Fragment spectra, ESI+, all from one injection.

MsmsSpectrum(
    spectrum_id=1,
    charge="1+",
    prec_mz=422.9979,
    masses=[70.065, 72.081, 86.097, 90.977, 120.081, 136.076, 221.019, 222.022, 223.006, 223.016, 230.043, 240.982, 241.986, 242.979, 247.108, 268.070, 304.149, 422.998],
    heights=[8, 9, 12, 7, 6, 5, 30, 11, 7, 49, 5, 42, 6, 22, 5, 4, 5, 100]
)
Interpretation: Low-mass fragments fit 136.076 C8H10NO+, 120.081 C8H10N+, 86.097 C5H12N+, 72.081 C4H10N+, 70.065 C4H8N+. Possible markers: 86.097 (leucine or isoleucine immonium), 70.065 (proline immonium). RT 2.4 min.

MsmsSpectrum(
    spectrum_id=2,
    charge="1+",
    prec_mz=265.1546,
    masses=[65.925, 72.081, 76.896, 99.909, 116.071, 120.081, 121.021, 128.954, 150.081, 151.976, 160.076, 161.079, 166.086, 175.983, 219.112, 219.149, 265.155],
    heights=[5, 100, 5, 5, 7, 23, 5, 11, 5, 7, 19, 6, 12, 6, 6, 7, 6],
    ion=["", "C4H10N+", "", "", "C5H10NO2+", "C8H10N+", "", "", "", "", "C10H10NO+", "", "C9H12NO2+", "", "", "C13H19N2O+", "precursor"]
)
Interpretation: [M+H]+ of C14H20N2O3; a weak lead is Valylphenylalanine, CC(C)C(N)C(=O)NC(Cc1ccccc1)C(=O)O or something close to it. RT 2.1 min.
Candidates for C14H20N2O3 [M+H]+, with the chance of each: 43% Valylphenylalanine, CC(C)C(N)C(=O)NC(Cc1ccccc1)C(=O)O; 57% none of these

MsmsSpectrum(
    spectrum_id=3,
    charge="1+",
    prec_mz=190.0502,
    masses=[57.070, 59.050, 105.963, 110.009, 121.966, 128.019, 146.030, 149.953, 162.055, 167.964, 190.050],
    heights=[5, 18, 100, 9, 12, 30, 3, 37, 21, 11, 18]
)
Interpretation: Ion formula C10H8NO3+; adduct and structure open. A better scan would help confirm this. Much of the strong signal is not assigned to this ion. RT 3.0 min.

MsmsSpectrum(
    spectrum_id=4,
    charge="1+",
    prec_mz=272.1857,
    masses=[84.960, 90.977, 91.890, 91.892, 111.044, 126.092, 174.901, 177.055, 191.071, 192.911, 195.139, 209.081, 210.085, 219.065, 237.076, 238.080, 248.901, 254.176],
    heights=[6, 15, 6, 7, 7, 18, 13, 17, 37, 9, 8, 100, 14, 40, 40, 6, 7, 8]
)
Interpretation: Ion formula C14H26NO4+; adduct and structure open. A better scan would help confirm this. Much of the strong signal is not assigned to this ion. RT 2.7 min.

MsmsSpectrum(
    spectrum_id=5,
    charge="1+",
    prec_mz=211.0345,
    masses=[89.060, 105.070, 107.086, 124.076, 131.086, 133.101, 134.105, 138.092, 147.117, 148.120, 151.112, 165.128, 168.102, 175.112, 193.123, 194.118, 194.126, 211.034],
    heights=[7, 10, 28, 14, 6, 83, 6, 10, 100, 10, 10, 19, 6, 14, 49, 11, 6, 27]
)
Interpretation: Not annotated. RT 2.6 min.

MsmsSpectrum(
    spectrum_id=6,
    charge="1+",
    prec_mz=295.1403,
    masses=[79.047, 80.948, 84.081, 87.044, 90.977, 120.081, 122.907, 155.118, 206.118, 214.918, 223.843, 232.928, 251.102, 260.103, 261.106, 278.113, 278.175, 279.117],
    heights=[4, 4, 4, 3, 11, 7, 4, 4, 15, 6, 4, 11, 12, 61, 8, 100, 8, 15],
    ion=["", "", "C5H10N+", "", "", "C8H10N+", "", "", "C12H16NO2+", "", "", "", "C12H15N2O4+", "C13H14N3O3+", "", "C13H16N3O4+", "", ""]
)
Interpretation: Likely formula C13H15N3O4 ([M+NH4]+, ion C13H19N4O4+). RT 1.9 min.

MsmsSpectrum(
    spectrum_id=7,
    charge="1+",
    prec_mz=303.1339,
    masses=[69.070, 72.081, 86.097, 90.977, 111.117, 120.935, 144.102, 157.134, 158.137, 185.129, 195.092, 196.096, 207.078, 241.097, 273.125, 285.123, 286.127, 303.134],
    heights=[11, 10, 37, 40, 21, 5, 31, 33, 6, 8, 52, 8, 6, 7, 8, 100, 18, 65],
    ion=["C5H9+", "C4H10N+", "C5H12N+", "", "C8H15+", "", "C7H14NO2+", "", "", "", "C13H11N2+", "", "C10H11N2O3+", "C14H13N2O2+", "C15H17N2O3+", "C16H17N2O3+", "", "precursor"]
)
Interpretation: [M+H]+ of C16H18N2O4; best candidate, uncertain: Aspergillspin B, OCC(O)C(O)CC(O)c1nccc2c1[nH]c1ccccc12. RT 2.2 min.
Candidates for C16H18N2O4 [M+H]+, with the chance of each: 60% Aspergillspin B, OCC(O)C(O)CC(O)c1nccc2c1[nH]c1ccccc12; 40% none of these

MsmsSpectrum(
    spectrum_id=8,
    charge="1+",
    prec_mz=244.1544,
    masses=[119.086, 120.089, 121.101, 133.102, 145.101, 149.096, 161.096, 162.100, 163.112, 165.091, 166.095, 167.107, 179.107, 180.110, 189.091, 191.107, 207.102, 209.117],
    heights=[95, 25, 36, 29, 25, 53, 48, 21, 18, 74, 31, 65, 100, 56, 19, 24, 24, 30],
    ion=["C9H11+", "", "C9H13+", "C10H13+", "C11H13+", "C10H13O+", "C11H13O+", "", "C11H15O+", "C10H13O2+", "", "C10H15O2+", "C11H15O2+", "", "", "C12H15O2+", "", "C12H17O3+"]
)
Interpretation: [M+NH4]+ of C12H18O4; a weak lead is 12-hydroxyjasmonic acid, O=C(O)CC1CCC(=O)C1CC=CCCO or something close to it. RT 2.7 min.
Candidates for C12H18O4 [M+NH4]+, with the chance of each: 30% 12-hydroxyjasmonic acid, O=C(O)CC1CCC(=O)C1CC=CCCO; 4% C=C1CCC(CC(=O)O)C1(C)CCC(=O)O; 3% CC1(CC(=O)O)C=CCCC1(C)CC(=O)O; 63% none of these

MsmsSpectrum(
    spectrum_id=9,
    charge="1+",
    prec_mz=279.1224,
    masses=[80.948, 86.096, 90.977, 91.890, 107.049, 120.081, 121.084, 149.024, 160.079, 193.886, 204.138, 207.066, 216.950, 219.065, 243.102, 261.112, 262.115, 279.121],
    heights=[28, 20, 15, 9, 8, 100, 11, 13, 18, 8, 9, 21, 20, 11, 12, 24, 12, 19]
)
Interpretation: Precursor loses H2O to 261.112, 2 H2O to 243.102. Low-mass fragments fit 120.081 C8H10N+, 107.049 C7H7O+, 86.096 C5H12N+. Possible markers: 120.081 (phenylalanine immonium), 86.096 (leucine or isoleucine immonium). RT 3.0 min.

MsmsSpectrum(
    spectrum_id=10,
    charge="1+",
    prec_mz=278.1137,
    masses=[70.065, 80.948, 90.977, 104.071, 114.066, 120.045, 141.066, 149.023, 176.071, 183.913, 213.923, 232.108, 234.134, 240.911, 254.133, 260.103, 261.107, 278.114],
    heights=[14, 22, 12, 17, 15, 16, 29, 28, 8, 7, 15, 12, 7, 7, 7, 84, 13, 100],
    ion=["C4H8N+", "", "", "C4H10NO2+", "C4H8N3O+", "C7H6NO+", "C6H9N2O2+", "C8H5O3+", "C10H10NO2+", "", "", "C12H14N3O2+", "", "", "", "C13H14N3O3+", "", "precursor"]
)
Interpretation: Likely formula C13H15N3O4 ([M+H]+, ion C13H16N3O4+). RT 1.9 min.

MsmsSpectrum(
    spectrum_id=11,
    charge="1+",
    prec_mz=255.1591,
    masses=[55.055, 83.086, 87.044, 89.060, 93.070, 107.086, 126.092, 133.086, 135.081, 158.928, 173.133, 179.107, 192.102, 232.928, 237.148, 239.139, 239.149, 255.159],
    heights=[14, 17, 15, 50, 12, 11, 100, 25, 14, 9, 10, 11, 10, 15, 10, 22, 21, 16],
    ion=["C4H7+", "C6H11+", "C4H7O2+", "", "C7H9+", "C8H11+", "", "", "C9H11O+", "", "C13H17+", "C11H15O2+", "", "", "C14H21O3+", "", "", "precursor"]
)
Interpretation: Likely formula C14H22O4 ([M+H]+, ion C14H23O4+). RT 3.0 min.

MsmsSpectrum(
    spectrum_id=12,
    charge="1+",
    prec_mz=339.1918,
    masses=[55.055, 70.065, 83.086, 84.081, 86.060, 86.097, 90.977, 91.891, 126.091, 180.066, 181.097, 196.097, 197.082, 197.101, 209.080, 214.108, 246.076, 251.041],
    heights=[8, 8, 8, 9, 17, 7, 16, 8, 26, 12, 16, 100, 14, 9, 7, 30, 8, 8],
    ion=["C4H7+", "C4H8N+", "C6H11+", "C5H10N+", "C4H8NO+", "C5H12N+", "", "", "C7H12NO+", "C9H10NO3+", "C9H13N2O2+", "C10H14NO3+", "C10H13O4+", "", "", "C10H16NO4+", "", ""]
)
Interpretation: Best ion formula, uncertain: C17H27N2O5+. A better scan would help confirm this. RT 2.7 min.

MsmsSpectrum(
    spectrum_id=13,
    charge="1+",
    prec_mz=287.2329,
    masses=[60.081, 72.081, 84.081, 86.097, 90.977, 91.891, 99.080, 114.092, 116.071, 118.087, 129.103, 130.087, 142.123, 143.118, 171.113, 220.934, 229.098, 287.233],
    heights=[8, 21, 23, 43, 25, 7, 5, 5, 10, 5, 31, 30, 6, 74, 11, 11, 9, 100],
    ion=["C3H10N+", "C4H10N+", "C5H10N+", "C5H12N+", "", "", "C6H11O+", "C6H12NO+", "C5H10NO2+", "C5H12NO2+", "C6H13N2O+", "C6H12NO2+", "C8H16NO+", "C7H15N2O+", "C8H15N2O2+", "", "", "precursor"]
)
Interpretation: Likely formula C15H30N2O3 ([M+H]+, ion C15H31N2O3+). RT 2.1 min.

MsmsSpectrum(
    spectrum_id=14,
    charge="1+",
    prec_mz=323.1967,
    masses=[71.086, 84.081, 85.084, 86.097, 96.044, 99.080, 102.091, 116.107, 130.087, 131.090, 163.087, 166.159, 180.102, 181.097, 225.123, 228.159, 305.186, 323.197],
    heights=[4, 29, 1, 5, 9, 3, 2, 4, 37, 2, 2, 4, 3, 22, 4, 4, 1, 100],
    ion=["C5H11+", "C5H10N+", "", "C5H12N+", "C5H6NO+", "C6H11O+", "C5H12NO+", "C6H14NO+", "C6H12NO2+", "", "C9H11N2O+", "C11H20N+", "C10H14NO2+", "C9H13N2O2+", "C11H17N2O3+", "C12H22NO3+", "", "precursor"]
)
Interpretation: Best ion formula, uncertain: C17H27N2O4+. A better scan would help confirm this. RT 2.5 min.

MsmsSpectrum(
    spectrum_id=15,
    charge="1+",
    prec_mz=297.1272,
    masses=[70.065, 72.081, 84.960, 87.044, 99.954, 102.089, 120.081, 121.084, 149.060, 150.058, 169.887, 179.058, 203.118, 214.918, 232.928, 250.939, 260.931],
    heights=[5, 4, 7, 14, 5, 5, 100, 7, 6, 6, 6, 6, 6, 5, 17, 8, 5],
    ion=["C4H8N+", "C4H10N+", "", "C4H7O2+", "", "", "C8H10N+", "", "C9H9O2+", "C5H12NO2S+", "", "", "C12H15N2O+", "", "", "", ""]
)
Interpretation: [M+H]+ of C14H20N2O3S; probably H-Phe-Met-OH, CSCCC(NC(=O)C(N)Cc1ccccc1)C(=O)O or a near isomer. RT 2.2 min.
Candidates for C14H20N2O3S [M+H]+, with the chance of each: 71% H-Phe-Met-OH, CSCCC(NC(=O)C(N)Cc1ccccc1)C(=O)O; 29% none of these

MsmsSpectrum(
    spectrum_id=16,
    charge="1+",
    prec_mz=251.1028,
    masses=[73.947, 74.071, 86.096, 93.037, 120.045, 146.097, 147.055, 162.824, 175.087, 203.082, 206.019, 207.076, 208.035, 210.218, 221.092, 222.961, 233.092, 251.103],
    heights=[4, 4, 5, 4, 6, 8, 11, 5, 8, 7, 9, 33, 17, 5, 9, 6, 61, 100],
    ion=["", "", "", "", "C7H6NO+", "C10H12N+", "C8H7N2O+", "", "C10H11N2O+", "C11H11N2O2+", "", "C10H11N2O3+", "", "", "C11H13N2O3+", "", "C12H13N2O3+", "precursor"]
)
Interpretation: Best ion formula, uncertain: C12H15N2O4+. RT 1.9 min.
Candidates for C12H14N2O4 [M+H]+, with the chance of each: 21% 2-(2-hydroxyethyl)-7,8-dimethoxyphthalazin-1(2H)-one, COc1ccc2cnn(CCO)c(=O)c2c1OC; 79% none of these

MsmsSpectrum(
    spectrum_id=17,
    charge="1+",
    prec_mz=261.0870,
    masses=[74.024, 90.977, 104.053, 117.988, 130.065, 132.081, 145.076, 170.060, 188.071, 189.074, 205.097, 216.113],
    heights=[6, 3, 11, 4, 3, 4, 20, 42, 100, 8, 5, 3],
    ion=["C2H4NO2+", "", "", "", "", "C9H10N+", "C9H9N2+", "C11H8NO+", "C11H10NO2+", "", "C11H13N2O2+", ""]
)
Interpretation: [M+H]+ of C13H12N2O4, probably O=C(O)C1Cc2c([nH]c3ccccc23)C(C(=O)O)N1. RT 2.0 min.
Candidates for C13H12N2O4 [M+H]+, with the chance of each: 71% O=C(O)C1Cc2c([nH]c3ccccc23)C(C(=O)O)N1; 29% none of these

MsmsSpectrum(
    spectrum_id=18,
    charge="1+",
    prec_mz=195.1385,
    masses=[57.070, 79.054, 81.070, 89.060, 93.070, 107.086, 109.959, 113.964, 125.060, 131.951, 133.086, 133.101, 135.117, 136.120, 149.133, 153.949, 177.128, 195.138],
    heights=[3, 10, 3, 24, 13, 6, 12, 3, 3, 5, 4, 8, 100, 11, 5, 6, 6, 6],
    ion=["", "C6H7+", "", "", "C7H9+", "C8H11+", "", "", "", "", "", "C10H13+", "C10H15+", "", "C11H17+", "", "C12H17O+", "precursor"]
)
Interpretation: Likely formula C12H18O2 ([M+H]+, ion C12H19O2+). RT 2.6 min.

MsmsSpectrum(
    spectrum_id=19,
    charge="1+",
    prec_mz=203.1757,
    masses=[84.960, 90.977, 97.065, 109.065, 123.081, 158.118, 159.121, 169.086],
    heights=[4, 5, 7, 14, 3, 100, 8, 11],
    ion=["", "", "C6H9O+", "C7H9O+", "", "C8H16NO2+", "", ""]
)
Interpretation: Best ion formula, uncertain: C10H23N2O2+. RT 2.1 min.

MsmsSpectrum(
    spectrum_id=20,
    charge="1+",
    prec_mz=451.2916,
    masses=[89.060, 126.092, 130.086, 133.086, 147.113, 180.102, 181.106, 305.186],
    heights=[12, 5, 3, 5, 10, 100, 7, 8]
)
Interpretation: Ranked ion formulas (unconfirmed): C23H39N4O5+ (score 0.51, explains 83%). If right, neutral C23H38N4O5, [M+H]+. If C23H39N4O5+: assigned ions: 305.186 C17H25N2O3+, 180.102 C10H14NO2+, 147.113 C6H15N2O2+, 126.092 C7H12NO+. RT 2.8 min.

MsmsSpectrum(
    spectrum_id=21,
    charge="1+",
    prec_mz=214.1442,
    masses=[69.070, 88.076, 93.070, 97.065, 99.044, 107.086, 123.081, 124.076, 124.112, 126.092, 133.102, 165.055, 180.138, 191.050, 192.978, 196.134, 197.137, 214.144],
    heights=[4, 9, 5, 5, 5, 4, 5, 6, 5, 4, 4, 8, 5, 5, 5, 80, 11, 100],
    ion=["C5H9+", "C4H10NO+", "C7H9+", "C6H9O+", "C5H7O2+", "C8H11+", "C8H11O+", "C7H10NO+", "C8H14N+", "C7H12NO+", "C10H13+", "", "", "", "", "C11H18NO2+", "", "precursor"]
)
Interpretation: Best ion formula, uncertain: C11H20NO3+. RT 2.5 min.

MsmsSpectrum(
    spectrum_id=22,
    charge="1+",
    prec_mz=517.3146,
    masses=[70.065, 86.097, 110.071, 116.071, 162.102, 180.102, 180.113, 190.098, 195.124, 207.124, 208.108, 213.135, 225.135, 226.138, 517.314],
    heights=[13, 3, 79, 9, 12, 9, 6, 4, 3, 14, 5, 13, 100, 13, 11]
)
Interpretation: Low-mass fragments fit 162.102 C9H12N3+, 116.071 C5H10NO2+, 110.071 C5H8N3+, 70.065 C4H8N+. Possible markers: 110.071 (histidine immonium). RT 3.0 min.

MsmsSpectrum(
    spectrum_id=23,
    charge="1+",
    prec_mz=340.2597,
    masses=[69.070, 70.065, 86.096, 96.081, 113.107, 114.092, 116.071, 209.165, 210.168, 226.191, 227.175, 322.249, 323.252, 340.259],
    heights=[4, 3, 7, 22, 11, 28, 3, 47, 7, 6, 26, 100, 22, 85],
    ion=["", "", "C5H12N+", "C6H10N+", "C6H13N2+", "C6H12NO+", "", "C12H21N2O+", "", "C12H24N3O+", "C12H23N2O2+", "C18H32N3O2+", "", "precursor"]
)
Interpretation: [M+H]+ of C18H33N3O3, probably O=C1CCCCCNC(=O)CCCCCNC(=O)CCCCCN1. Class: Lactams. RT 2.4 min.
Candidates for C18H33N3O3 [M+H]+, with the chance of each: 74% O=C1CCCCCNC(=O)CCCCCNC(=O)CCCCCN1; 26% none of these

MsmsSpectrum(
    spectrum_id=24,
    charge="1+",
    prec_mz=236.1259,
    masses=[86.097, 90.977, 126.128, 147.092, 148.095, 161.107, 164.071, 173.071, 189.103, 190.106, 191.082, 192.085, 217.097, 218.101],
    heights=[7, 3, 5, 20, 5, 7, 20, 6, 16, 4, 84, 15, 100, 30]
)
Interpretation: Ion formula C11H19NNaO3+; adduct and structure open. Another ion of the same compound would help confirm this. Much of the strong signal is not assigned to this ion. RT 2.8 min.

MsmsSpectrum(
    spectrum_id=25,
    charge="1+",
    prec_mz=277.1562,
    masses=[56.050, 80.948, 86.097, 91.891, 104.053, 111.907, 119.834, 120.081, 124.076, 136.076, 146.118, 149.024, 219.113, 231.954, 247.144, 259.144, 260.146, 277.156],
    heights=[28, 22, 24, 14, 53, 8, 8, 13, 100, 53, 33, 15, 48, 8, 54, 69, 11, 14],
    ion=["C3H6N+", "", "C5H12N+", "", "", "", "", "C8H10N+", "C7H10NO+", "C8H10NO+", "C7H16NO2+", "C8H5O3+", "C12H15N2O2+", "", "C14H19N2O2+", "C15H19N2O2+", "", "precursor"]
)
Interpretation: Best ion formula, uncertain: C15H21N2O3+. RT 2.8 min.

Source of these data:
Organism or sample type: Homo sapiens
MS platform: Q Exactive
Study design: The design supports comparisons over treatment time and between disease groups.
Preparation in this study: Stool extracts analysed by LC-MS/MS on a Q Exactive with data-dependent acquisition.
Time: week 2
Clinical group: ulcerative colitis
Material: feces
Title: Untargeted Metabolomics Samples UCSD
Repository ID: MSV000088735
